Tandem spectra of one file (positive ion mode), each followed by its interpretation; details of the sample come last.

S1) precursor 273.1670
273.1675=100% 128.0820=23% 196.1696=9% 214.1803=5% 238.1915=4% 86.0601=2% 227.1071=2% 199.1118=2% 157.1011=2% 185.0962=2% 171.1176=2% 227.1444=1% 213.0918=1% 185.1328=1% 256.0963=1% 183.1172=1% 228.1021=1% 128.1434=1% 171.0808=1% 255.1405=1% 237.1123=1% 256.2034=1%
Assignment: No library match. Formula: undetermined. By mass alone: 171.1176 C13H15+, 128.0820 C5H10N3O+, 86.0601 C4H8NO+. It comes off at 4.6 min.

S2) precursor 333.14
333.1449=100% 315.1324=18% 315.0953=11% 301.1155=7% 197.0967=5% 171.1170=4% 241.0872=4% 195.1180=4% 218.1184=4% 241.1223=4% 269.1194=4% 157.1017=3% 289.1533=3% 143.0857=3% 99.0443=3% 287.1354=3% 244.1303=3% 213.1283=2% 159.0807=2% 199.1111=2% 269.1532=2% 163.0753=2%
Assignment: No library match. Formula: undetermined. By mass alone: 143.0857 C11H11+, 99.0443 C5H7O2+. It comes off at 3.2 min.

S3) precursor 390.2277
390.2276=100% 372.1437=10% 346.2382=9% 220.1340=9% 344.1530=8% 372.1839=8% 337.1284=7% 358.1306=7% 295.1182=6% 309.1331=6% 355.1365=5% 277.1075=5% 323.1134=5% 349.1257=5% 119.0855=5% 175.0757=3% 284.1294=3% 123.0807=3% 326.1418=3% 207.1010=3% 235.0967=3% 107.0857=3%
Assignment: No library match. Formula: undetermined. By mass alone: 123.0807 C8H11O+, 119.0855 C9H11+, 107.0857 C8H11+. It comes off at 5.3 min.

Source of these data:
Source given for the study: environmental samples
Mass spectrometer: Q Exactive
Run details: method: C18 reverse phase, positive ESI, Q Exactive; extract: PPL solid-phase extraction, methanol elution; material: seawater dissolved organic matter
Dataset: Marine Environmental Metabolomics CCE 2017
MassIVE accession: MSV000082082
